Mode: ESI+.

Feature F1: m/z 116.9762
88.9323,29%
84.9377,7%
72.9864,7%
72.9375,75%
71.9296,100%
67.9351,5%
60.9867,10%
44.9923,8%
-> Likely inorganic or metal-containing ion. RT = 13.2 min

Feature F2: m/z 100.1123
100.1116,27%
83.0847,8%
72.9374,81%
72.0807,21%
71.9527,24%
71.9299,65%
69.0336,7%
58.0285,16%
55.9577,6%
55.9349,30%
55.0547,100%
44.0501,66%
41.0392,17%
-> Ion C6H14N+, likely [M+H]+ of C6H13N; structure open. RT = 13.2 min

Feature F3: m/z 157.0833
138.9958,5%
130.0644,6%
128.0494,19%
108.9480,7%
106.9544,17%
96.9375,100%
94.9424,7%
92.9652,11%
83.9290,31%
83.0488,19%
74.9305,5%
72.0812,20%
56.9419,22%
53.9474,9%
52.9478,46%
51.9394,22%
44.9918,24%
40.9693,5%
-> Likely inorganic or metal-containing ion. RT = 13.4 min

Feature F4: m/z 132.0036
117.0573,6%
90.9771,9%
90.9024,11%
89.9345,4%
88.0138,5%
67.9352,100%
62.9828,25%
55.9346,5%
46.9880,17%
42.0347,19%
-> Likely inorganic or metal-containing ion. RT = 13.4 min

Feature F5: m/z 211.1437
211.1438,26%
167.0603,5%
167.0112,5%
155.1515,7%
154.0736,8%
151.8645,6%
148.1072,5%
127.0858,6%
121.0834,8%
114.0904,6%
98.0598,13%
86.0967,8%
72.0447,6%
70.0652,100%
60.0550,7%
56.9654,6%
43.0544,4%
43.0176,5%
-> [M+H]+ of C11H18N2O2; a weak lead is Cyclo(proline-leucine), CC(C)CC1NC(=O)C2CCCN2C1=O or something close to it. Class: Carboxylic acids and derivatives. RT = 13.6 min.
Candidates for C11H18N2O2 [M+H]+, with the chance of each: Cyclo(proline-leucine), CC(C)CC1NC(=O)C2CCCN2C1=O (0.58) | other (0.42)
Assigned peaks: 211.1438 C11H19N2O2+ precursor | 127.0858 C6H11N2O+ (C5H8O lost) | 114.0904 C6H12NO+ (C5H7NO lost) | 98.0598 C5H8NO+ (C6H11NO lost) | 86.0967 C5H12N+ (C6H7NO2 lost) | 72.0447 C3H6NO+ (C8H13NO lost) | 70.0652 C4H8N+ (C7H11NO2 lost) | 43.0544 C3H7+ (C8H12N2O2 lost) | 43.0176 C2H3O+ (C9H16N2O lost)

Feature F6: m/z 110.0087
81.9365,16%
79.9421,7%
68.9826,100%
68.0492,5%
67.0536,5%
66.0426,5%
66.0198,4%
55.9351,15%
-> Likely inorganic or metal-containing ion. RT = 13.6 min

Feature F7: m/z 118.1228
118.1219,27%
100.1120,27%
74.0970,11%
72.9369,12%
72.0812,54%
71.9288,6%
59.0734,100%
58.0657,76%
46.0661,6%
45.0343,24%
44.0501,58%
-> Likely N,N-Diethylethanolamine, CCN(CC)CCO (C6H15NO, [M+H]+). Class: Organonitrogen compounds. RT = 13.6 min.
Candidates for C6H15NO [M+H]+, with the chance of each: N,N-Diethylethanolamine, CCN(CC)CCO (0.80) | other (0.20)
Assigned peaks: 118.1219 C6H16NO+ precursor | 100.1120 C6H14N+ (H2O lost) | 74.0970 C4H12N+ (C2H4O lost) | 72.0812 C4H10N+ (C2H6O lost) | 58.0657 C3H8N+ (C3H8O lost) | 46.0661 C2H8N+ (C4H8O lost) | 45.0343 C2H5O+ (C4H11N lost) | 44.0501 C2H6N+ (C4H10O lost)

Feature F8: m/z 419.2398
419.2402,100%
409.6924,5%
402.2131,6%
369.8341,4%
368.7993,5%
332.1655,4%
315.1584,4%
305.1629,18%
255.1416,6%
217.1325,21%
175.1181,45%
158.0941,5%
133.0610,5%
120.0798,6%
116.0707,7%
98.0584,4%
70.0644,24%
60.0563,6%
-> [M+H]+ of C20H30N6O4; a weak lead is prolylphenylalanylarginine, NC(N)=NCCCC(NC(=O)C(Cc1ccccc1)NC(=O)C1CCCN1)C(=O)O or something close to it. RT = 13.6 min.
Candidates for C20H30N6O4 [M+H]+, with the chance of each: prolylphenylalanylarginine, NC(N)=NCCCC(NC(=O)C(Cc1ccccc1)NC(=O)C1CCCN1)C(=O)O (0.42) | other (0.58)
Assigned peaks: 419.2402 C20H31N6O4+ precursor | 402.2131 C20H28N5O4+ (NH3 lost) | 217.1325 C13H17N2O+ | 175.1181 C6H15N4O2+ | 133.0610 C4H9N2O3+ | 120.0798 C8H10N+ | 116.0707 C5H10NO2+ | 70.0644 C4H8N+

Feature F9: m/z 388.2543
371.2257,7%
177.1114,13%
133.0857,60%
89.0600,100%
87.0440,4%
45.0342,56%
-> [M+NH4]+ of C16H34O9; best candidate, uncertain: Octaethylene glycol, OCCOCCOCCOCCOCCOCCOCCOCCO. RT = 13.8 min.
Candidates for C16H34O9 [M+NH4]+, with the chance of each: Octaethylene glycol, OCCOCCOCCOCCOCCOCCOCCOCCO (0.70) | other (0.30)
Assigned peaks: 371.2257 C16H35O9+ (NH3 lost) | 177.1114 C8H17O4+ | 133.0857 C6H13O3+ | 89.0600 C4H9O2+ | 87.0440 C4H7O2+ | 45.0342 C2H5O+

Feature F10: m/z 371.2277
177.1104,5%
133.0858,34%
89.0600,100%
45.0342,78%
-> Likely Octaethylene glycol, OCCOCCOCCOCCOCCOCCOCCOCCO (C16H34O9, [M+H]+). RT = 13.8 min.
Candidates for C16H34O9 [M+H]+, with the chance of each: Octaethylene glycol, OCCOCCOCCOCCOCCOCCOCCOCCO (0.85) | other (0.15)
Assigned peaks: 133.0858 C6H13O3+ (*CCOCCOCCO) | 89.0600 C4H9O2+ (*CCOCCO) | 45.0342 C2H5O+

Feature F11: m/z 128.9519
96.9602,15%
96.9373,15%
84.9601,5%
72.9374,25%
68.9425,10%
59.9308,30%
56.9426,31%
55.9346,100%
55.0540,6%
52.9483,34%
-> Likely inorganic or metal-containing ion. RT = 14.0 min

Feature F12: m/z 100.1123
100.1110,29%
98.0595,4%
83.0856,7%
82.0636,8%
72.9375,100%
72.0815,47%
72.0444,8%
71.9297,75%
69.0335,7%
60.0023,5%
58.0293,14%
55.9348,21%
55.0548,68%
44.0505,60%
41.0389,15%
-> Ion C6H14N+, likely [M+H]+ of C6H13N; structure open. RT = 14.0 min

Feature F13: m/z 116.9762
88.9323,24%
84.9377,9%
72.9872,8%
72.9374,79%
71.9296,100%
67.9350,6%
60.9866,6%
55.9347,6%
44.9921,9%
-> Likely inorganic or metal-containing ion. RT = 14.0 min

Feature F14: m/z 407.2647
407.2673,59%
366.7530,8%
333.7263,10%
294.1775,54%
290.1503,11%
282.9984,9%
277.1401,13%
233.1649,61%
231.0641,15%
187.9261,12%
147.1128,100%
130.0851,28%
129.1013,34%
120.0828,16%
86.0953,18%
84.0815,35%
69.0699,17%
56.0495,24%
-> [M+H]+ of C21H34N4O4; a weak lead is leucylphenylalanyllysine, CC(C)CC(N)C(=O)NC(Cc1ccccc1)C(=O)NC(CCCCN)C(=O)O or something close to it. Class: Polypeptides. RT = 14.1 min.
Candidates for C21H34N4O4 [M+H]+, with the chance of each: isoleucylphenylalanyllysine, CCC(C)C(N)C(=O)NC(Cc1ccccc1)C(=O)NC(CCCCN)C(=O)O (0.08) | leucylphenylalanyllysine, CC(C)CC(N)C(=O)NC(Cc1ccccc1)C(=O)NC(CCCCN)C(=O)O (0.06) | other (0.86)
Assigned peaks: 407.2673 C21H35N4O4+ precursor | 290.1503 C15H20N3O3+ (C6H15NO lost) | 233.1649 C14H21N2O+ (C7H14N2O3 lost) | 147.1128 C6H15N2O2+ | 130.0851 C6H12NO2+ | 129.1013 C6H13N2O+ | 86.0953 C5H12N+ | 84.0815 C5H10N+ | 69.0699 C5H9+ | 56.0495 C3H6N+

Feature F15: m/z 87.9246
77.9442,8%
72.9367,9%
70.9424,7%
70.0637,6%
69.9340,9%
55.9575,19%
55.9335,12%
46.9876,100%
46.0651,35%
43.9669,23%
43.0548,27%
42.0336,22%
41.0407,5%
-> Likely inorganic or metal-containing ion. A better scan would help confirm this. RT = 14.2 min

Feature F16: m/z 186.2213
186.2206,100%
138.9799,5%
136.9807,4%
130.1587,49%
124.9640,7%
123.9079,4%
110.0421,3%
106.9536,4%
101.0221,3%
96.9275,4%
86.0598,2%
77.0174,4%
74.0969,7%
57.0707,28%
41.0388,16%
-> Ion formula probably C12H28N+. This spectrum alone may not be enough to confirm it. RT = 14.2 min.
Assigned peaks: 186.2206 C12H28N+ precursor | 130.1587 C8H20N+ (C4H8 lost) | 74.0969 C4H12N+ (C8H16 lost) | 57.0707 C4H9+ (C8H19N lost) | 41.0388 C3H5+ (C9H23N lost)

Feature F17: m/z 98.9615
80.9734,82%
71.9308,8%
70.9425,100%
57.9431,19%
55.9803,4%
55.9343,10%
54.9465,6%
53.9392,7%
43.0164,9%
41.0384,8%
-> Likely inorganic or metal-containing ion. RT = 14.2 min

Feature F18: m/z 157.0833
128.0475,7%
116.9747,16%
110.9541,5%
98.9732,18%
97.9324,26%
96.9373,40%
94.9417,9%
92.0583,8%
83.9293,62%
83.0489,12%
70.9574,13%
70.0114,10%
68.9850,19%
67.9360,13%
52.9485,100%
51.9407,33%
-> Likely inorganic or metal-containing ion. RT = 14.2 min

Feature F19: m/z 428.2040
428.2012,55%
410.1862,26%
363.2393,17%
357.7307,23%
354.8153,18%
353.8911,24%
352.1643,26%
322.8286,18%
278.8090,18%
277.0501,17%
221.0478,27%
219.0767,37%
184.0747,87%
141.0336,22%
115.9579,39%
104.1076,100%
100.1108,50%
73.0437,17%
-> A weak lead: LPC 9:1;O2, C17H34NO9P, [M+H]+. RT = 14.3 min.
Assigned peaks: 428.2012 C17H35NO9P+ precursor | 219.0767 C9H16O4P+ | 184.0747 C12H10NO+ | 104.1076 C5H14NO+ | 100.1108 C6H14N+

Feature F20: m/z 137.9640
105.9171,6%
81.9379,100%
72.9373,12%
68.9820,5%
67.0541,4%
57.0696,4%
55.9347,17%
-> Likely inorganic or metal-containing ion. RT = 14.3 min

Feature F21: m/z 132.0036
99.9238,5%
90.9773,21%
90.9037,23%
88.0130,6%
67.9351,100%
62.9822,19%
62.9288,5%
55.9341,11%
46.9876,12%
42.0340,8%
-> Likely inorganic or metal-containing ion. RT = 14.4 min

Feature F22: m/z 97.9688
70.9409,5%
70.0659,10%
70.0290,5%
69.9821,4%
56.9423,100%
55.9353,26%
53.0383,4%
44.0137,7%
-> Likely inorganic or metal-containing ion. RT = 14.5 min

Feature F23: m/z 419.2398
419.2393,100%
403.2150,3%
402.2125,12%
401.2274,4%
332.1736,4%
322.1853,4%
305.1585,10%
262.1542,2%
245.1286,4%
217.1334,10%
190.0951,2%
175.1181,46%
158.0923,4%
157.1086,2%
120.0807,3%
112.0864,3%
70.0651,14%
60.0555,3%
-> [M+H]+ of C20H30N6O4; a weak lead is prolylphenylalanylarginine, NC(N)=NCCCC(NC(=O)C(Cc1ccccc1)NC(=O)C1CCCN1)C(=O)O or something close to it. RT = 14.5 min.
Candidates for C20H30N6O4 [M+H]+, with the chance of each: prolylphenylalanylarginine, NC(N)=NCCCC(NC(=O)C(Cc1ccccc1)NC(=O)C1CCCN1)C(=O)O (0.44) | other (0.56)
Assigned peaks: 419.2393 C20H31N6O4+ precursor | 402.2125 C20H28N5O4+ (NH3 lost) | 401.2274 C20H29N6O3+ (H2O lost) | 322.1853 C15H24N5O3+ (C5H7NO lost) | 305.1585 C15H21N4O3+ (C5H10N2O lost) | 262.1542 C14H20N3O2+ (C6H11N3O2 lost) | 245.1286 C14H17N2O2+ (C6H14N4O2 lost) | 217.1334 C13H17N2O+ | 175.1181 C6H15N4O2+ | 158.0923 C6H12N3O2+ | 157.1086 C6H13N4O+ | 120.0807 C8H10N+ | 112.0864 C5H10N3+ | 70.0651 C4H8N+

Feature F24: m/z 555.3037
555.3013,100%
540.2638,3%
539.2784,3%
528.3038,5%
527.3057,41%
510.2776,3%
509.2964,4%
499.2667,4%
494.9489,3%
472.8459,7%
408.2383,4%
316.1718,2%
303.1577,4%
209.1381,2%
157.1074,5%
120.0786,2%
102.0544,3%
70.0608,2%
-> Ion C27H39N8O5+, likely [M+H]+ of C27H38N8O5; structure open. RT = 14.6 min.
Candidates for C27H38N8O5 [M+H]+, with the chance of each: N=C(N)NCCCC1NC(=O)C(Cc2ccccc2)NC(=O)CNC(=O)C2CCCN2C(=O)C2CCCN2C1=O (in silico) (0.07) | N=C(N)NCCCC1NC(=O)C2CCCN2C(=O)C(Cc2ccccc2)NC(=O)CNC(=O)C2CCCN2C1=O (in silico) (0.05) | N=C(N)NCCCC1NC(=O)C2CCCN2C(=O)CNC(=O)C2CCCN2C(=O)C(Cc2ccccc2)NC1=O (in silico) (0.03) | other (0.85)
Assigned peaks: 555.3013 C27H39N8O5+ precursor | 527.3057 C26H39N8O4+ (CO lost) | 510.2776 C26H36N7O4+ (CH3NO lost) | 509.2964 C26H37N8O3+ (CH2O2 lost) | 499.2667 C25H35N6O5+ (C2H4N2 lost) | 157.1074 C6H13N4O+ | 102.0544 C4H8NO2+

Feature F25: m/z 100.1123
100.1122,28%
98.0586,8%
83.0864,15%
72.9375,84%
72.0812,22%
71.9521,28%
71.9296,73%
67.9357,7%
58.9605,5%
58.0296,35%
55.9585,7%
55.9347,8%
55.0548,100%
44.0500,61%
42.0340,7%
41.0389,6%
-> Ion C6H14N+, likely [M+H]+ of C6H13N; structure open. RT = 14.6 min

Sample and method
Source: Homo sapiens
Acquired on: 6545 Q-TOF LC/MS
Project: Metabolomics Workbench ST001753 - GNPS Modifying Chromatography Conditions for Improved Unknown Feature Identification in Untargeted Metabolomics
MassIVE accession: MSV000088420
